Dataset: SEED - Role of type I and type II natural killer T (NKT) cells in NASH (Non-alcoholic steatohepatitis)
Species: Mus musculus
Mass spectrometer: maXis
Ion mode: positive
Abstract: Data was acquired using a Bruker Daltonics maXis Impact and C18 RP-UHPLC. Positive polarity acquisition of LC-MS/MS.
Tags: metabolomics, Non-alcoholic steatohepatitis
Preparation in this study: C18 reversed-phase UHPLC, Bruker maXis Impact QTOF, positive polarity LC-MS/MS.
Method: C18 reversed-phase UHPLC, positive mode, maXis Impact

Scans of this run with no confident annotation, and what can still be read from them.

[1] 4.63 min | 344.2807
308.260: I = 100 C19H34NO2+ | 82.068: I = 58 |
290.249: I = 32 C19H32NO+ | 136.112: I = 30 C9H14N+ |
112.078: I = 25 C6H10NO+ | 119.088: I = 23 C9H11+ |
93.069: I = 23 | 131.086: I = 21 C10H11+ |
94.065: I = 21 C6H8N+ | 95.087: I = 20 C7H11+ |
109.102: I = 20 C8H13+ | 91.056: I = 19 C7H7+ |
149.098: I = 18 C10H13O+ | 147.119: I = 17 C11H15+ |
108.081: I = 17 C7H10N+ | 145.103: I = 15 C11H13+ |
105.072: I = 15 C8H9+ | 193.159: I = 15 |
342.204: I = 15 | 97.102: I = 15 C7H13+ |
107.085: I = 15 C8H11+ | 148.112: I = 14 C10H14N+ |
121.101: I = 13 C9H13+ | 181.159: I = 13 C12H21O+ |
135.118: I = 12 C10H15+ | 133.101: I = 12 C10H13+ |
309.264: I = 11 | 154.086: I = 11 C8H12NO2+ |
171.120: I = 11 | 157.101: I = 11 |
182.160: I = 11 | 120.083: I = 10 C8H10N+ |
110.063: I = 10 | 143.085: I = 10 C11H11+ |
129.069: I = 10 | 126.093: I = 10 C7H12NO+
Ion formula probably C19H38NO4+. Confidence 0.61.

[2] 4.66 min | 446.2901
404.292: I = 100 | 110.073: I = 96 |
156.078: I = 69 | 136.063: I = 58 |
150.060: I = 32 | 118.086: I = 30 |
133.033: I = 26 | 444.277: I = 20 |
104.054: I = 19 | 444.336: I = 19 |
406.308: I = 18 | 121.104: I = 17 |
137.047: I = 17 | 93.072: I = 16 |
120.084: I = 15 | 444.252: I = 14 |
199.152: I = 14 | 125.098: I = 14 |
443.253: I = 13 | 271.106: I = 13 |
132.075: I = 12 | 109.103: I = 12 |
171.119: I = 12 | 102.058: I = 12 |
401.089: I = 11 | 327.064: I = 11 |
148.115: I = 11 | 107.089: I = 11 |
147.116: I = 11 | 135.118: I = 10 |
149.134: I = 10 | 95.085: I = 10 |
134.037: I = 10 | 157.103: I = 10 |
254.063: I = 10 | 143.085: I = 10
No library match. Formula: undetermined. By mass alone: 171.119 C13H15+, 157.103 C12H13+, 149.134 C11H17+, 118.086 C5H12NO2+, 109.103 C8H13+, 93.072 C7H9+.

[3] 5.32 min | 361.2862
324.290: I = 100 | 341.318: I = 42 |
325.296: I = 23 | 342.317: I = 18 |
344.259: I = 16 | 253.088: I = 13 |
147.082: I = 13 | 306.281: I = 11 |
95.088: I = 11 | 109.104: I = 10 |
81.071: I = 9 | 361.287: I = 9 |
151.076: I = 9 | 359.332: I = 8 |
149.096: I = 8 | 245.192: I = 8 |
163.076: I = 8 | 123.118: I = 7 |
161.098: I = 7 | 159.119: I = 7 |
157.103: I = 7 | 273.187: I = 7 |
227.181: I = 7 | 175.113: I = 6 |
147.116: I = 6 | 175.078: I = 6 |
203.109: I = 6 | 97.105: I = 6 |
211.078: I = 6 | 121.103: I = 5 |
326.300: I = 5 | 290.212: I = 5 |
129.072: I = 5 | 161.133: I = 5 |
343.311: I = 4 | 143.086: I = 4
Ion formula probably C22H37N2O2+. This ion alone may not settle the call. Some main peaks are unassigned, so the spectrum may be mixed.

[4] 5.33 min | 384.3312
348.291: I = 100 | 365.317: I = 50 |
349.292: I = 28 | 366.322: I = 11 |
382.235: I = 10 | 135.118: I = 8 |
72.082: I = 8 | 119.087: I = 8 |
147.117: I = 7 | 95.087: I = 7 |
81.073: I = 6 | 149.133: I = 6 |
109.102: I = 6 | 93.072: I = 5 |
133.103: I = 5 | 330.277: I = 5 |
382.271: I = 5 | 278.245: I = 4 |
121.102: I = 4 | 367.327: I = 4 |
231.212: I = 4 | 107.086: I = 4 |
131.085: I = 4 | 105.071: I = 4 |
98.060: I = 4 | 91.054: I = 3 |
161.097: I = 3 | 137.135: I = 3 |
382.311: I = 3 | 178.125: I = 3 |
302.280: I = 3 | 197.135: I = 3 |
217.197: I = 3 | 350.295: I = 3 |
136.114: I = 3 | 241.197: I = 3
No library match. Ranked ion formulas (unconfirmed): C23H46NOS+ (score 0.23, explains 81%). By mass alone: 119.087 C9H11+, 95.087 C7H11+, 93.072 C7H9+, 72.082 C4H10N+.

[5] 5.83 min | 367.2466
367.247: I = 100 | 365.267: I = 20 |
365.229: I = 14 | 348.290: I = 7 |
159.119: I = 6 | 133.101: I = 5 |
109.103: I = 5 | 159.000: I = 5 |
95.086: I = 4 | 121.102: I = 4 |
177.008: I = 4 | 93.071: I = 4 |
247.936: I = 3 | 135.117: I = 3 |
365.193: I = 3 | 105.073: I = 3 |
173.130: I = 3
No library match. Formula: undetermined. By mass alone: 109.103 C8H13+, 93.071 C7H9+.

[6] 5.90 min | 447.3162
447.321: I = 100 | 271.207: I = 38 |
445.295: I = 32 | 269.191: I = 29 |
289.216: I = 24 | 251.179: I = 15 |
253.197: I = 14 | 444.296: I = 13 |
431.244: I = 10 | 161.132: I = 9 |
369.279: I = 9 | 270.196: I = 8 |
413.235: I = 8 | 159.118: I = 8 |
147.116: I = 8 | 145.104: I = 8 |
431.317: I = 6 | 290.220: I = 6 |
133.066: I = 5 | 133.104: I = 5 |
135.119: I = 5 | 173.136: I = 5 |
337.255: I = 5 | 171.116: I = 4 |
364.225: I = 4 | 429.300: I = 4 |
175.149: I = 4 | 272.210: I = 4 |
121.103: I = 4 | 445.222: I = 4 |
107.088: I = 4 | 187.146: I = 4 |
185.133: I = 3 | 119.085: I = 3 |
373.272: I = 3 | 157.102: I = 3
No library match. Formula: undetermined. By mass alone: 135.119 C10H15+, 121.103 C9H13+, 107.088 C8H11+.

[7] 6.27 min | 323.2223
123.045: I = 100 C7H7O2+ | 81.073: I = 11 |
124.049: I = 10 | 137.061: I = 8 C8H9O2+ |
277.216: I = 7 C18H29O2+ | 135.118: I = 7 C10H15+ |
95.089: I = 7 | 149.059: I = 7 |
123.119: I = 7 C9H15+ | 262.145: I = 6 |
107.088: I = 6 C8H11+ | 109.102: I = 6 C8H13+ |
79.059: I = 6 | 173.131: I = 6 |
147.117: I = 6 C11H15+ | 272.156: I = 6 |
305.213: I = 5 C19H29O3+ | 250.152: I = 5 |
227.160: I = 5 | 161.135: I = 5 C12H17+ |
149.133: I = 5 C11H17+ | 121.103: I = 5 C9H13+ |
263.146: I = 5 | 163.077: I = 5 C10H11O2+ |
145.104: I = 5 C11H13+ | 133.103: I = 5 C10H13+ |
155.041: I = 5 | 231.143: I = 5 |
111.044: I = 4 C6H7O2+ | 258.157: I = 4 |
163.148: I = 4 C12H19+ | 254.141: I = 4 |
93.072: I = 4 C7H9+ | 196.072: I = 4 |
119.083: I = 4 | 159.117: I = 4
Ion C19H31O4+, likely [M+H]+ of C19H30O4; structure open. Confidence 0.77.

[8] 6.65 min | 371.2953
161.133: I = 100 C12H17+ | 135.118: I = 57 C10H15+ |
107.087: I = 50 C8H11+ | 147.119: I = 48 C11H15+ |
371.296: I = 44 C25H39O2+ (precursor) | 133.104: I = 40 C10H13+ |
149.133: I = 38 C11H17+ | 109.102: I = 36 C8H13+ |
119.086: I = 36 C9H11+ | 121.103: I = 34 C9H13+ |
95.087: I = 33 C7H11+ | 81.072: I = 32 C6H9+ |
175.150: I = 29 C13H19+ | 105.072: I = 27 C8H9+ |
145.101: I = 26 C11H13+ | 201.165: I = 26 C15H21+ |
159.119: I = 25 C12H15+ | 215.178: I = 21 |
163.148: I = 17 C12H19+ | 173.136: I = 16 C13H17+ |
115.077: I = 15 C6H11O2+ | 93.071: I = 14 C7H9+ |
163.114: I = 14 C11H15O+ | 189.166: I = 14 C14H21+ |
207.137: I = 14 | 134.104: I = 13 |
177.130: I = 13 C12H17O+ | 203.181: I = 13 C15H23+ |
185.132: I = 12 | 187.149: I = 12 C14H19+ |
131.086: I = 11 C10H11+ | 150.139: I = 11 |
261.187: I = 11 C17H25O2+ | 229.161: I = 10 C16H21O+ |
123.120: I = 10 | 157.103: I = 9 C12H13+
[M+H-2H2O]+ of C25H42O4; probably Methyl Deoxycholate, COC(=O)CCC(C)C1CCC2C3CCC4CC(O)CCC4(C)C3CC(O)C12C or a near isomer. Class: Steroids and steroid derivatives. Confidence 0.82.
Candidates, with the chance of each: Methyl Deoxycholate, COC(=O)CCC(C)C1CCC2C3CCC4CC(O)CCC4(C)C3CC(O)C12C as [M+H-2H2O]+ 0.47; COC(=O)CCC(C)C1CCC2C3C(O)CC4CC(O)CCC4(C)C3CCC12C as [M+H-2H2O]+ 0.06; COC(=O)CCC(C)C1CCC2C3CCC4C=CCCC4(C)C3CC(O)C12C as [M+H-H2O]+ 0.05; COC(=O)CCC(C)C1CCC2C3CCC4CC(O)CCC4(C)C3C(O)CC12C as [M+H-2H2O]+ 0.05; CC(CCC(=O)O)C1(C)CCC2C3C(O)CC4CC(O)CCC4(C)C3CCC21C as [M+H-2H2O]+ 0.03; not listed 0.34
